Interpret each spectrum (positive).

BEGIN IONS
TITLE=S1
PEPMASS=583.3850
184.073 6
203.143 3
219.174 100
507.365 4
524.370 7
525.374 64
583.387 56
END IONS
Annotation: Best ion formula, uncertain: C33H51N4O5+. (p = 0.57). Retention time: 2.4 min.
Chance of each structure for C33H47N3O5 [M+NH4]+: CC(C)(C)c1cc(Cn2c(=O)[nH]c(=O)n(Cc3cc(C(C)(C)C)c(O)c(C(C)(C)C)c3)c2=O)cc(C(C)(C)C)c1O 0.46; something else 0.54
Peaks: 184.073 = C7H10N3O3+; 219.174 = C15H23O+; 583.387 = C33H51N4O5+ precursor

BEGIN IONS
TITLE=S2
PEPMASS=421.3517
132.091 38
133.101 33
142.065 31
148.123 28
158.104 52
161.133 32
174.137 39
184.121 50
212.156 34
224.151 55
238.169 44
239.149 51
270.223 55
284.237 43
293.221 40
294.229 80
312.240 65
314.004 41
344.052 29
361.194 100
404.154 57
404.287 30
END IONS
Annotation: Best ion formula, uncertain: C23H49O6+. This ion alone may not settle the call. Much of the strong signal is not assigned to this ion. Retention time: 2.1 min.

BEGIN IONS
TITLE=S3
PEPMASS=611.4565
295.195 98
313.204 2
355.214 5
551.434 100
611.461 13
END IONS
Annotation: Formula candidates: C41H59N2O2+, score 0.14. Retention time: 2.2 min.

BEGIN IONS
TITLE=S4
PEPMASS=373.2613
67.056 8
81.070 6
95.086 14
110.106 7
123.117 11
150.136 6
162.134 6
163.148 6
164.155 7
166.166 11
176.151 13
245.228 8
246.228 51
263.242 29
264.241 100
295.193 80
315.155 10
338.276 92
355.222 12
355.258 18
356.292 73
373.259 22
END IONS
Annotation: By mass alone: 163.148 C12H19+, 123.117 C9H15+, 95.086 C7H11+, 81.070 C6H9+. Retention time: 2.2 min.

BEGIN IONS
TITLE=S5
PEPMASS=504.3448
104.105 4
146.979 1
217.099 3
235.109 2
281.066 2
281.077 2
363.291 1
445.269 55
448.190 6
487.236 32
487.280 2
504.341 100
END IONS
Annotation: Best ion formula, uncertain: C24H52NNaO6P+. Class: Glycerophospholipids. (p = 0.70). Retention time: 2.1 min.
Peaks: 445.269 = C21H43NaO6P+; 504.341 = C24H52NNaO6P+ precursor

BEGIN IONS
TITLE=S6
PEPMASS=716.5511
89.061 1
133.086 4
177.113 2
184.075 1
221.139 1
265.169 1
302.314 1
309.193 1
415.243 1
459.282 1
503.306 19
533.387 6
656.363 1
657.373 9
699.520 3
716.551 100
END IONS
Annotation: Tentatively CCCCCCCCCCCCCCOCCOCCOCCOCCOCCOCCOCCOCCOCCOCCOCCO or a related isomer (C36H74O12, [M+NH4]+). Class: Organooxygen compounds. (p = 0.61). Retention time: 2.2 min.
Chance of each structure for C36H74O12 [M+NH4]+: CCCCCCCCCCCCCCOCCOCCOCCOCCOCCOCCOCCOCCOCCOCCOCCO 0.61; something else 0.39
Peaks: 89.061 = C4H9O2+; 133.086 = C6H13O3+; 177.113 = C8H17O4+; 221.139 = C10H21O5+; 459.282 = C20H43O11+; 503.306 = C22H47O12+; 716.551 = C36H78NO12+ precursor

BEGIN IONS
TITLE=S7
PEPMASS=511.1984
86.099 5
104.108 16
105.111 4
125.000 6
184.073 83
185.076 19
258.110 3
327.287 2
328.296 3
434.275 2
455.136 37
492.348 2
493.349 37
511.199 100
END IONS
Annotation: Neutral losses: C4H8 to 455.136. By mass alone: 104.108 C5H14NO+. Commonly read as 104.108 (choline), though other structures fit. Retention time: 2.1 min.

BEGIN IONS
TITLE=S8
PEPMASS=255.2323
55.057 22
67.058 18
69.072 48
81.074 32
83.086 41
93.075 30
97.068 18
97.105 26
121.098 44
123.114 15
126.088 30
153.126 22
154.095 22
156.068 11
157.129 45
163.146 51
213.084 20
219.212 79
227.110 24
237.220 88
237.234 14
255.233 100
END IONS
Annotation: C16H31O2+; most likely C16H30O2 as [M+H]+. No structure assigned. Retention time: 2.1 min.

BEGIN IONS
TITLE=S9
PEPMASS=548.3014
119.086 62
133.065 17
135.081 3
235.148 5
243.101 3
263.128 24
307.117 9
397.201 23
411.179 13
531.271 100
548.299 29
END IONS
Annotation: C33H42NO6+; most likely C33H38O6 as [M+NH4]+. No structure assigned. (p = 0.90). Retention time: 2.1 min.
Peaks: 119.086 = C9H11+; 133.065 = C9H9O+; 235.148 = C18H19+; 263.128 = C15H19O4+; 307.117 = C16H19O6+; 397.201 = C24H29O5+; 411.179 = C24H27O6+; 548.299 = C33H42NO6+ precursor

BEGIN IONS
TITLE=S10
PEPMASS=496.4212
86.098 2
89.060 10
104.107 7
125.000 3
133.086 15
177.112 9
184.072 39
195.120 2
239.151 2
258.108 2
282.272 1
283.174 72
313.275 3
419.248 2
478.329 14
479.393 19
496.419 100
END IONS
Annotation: By mass alone: 104.107 C5H14NO+, 89.060 C4H9O2+. Retention time: 2.4 min.

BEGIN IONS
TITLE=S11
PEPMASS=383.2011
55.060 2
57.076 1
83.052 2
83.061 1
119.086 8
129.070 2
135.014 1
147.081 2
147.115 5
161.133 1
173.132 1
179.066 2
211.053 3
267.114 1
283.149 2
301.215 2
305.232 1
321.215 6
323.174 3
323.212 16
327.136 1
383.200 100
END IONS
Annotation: By mass alone: 173.132 C13H17+, 161.133 C12H17+, 129.070 C10H9+, 119.086 C9H11+. Retention time: 2.3 min.

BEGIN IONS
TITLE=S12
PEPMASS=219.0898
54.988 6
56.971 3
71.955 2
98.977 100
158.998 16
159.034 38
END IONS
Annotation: Reads as metal adduct ion. (p = 0.71). Retention time: 2.0 min.

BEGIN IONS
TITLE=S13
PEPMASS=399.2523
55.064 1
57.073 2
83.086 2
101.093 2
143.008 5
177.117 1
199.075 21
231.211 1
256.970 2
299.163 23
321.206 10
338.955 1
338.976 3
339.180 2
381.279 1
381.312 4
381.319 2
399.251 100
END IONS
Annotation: [M+H]+ of C18H39O7P; best candidate, uncertain: Tri(butoxyethyl)phosphate, CCCCOCCOP(=O)(OCCOCCCC)OCCOCCCC. Retention time: 2.3 min.

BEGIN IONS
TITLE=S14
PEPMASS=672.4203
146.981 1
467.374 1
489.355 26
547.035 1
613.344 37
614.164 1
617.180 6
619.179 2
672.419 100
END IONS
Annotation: Best ion formula, uncertain: C33H64NNaO9P+. This scan alone may not settle the call. Retention time: 2.4 min.

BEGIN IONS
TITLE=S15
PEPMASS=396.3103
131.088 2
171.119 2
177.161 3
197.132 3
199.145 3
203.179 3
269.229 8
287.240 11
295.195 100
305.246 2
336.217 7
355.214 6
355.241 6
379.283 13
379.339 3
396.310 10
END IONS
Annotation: Composition C23H42NO4+; not identified further. Much of the strong signal is not assigned to this ion. Retention time: 2.2 min.

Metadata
Run type: pooled QC
Method: positive mode
Project: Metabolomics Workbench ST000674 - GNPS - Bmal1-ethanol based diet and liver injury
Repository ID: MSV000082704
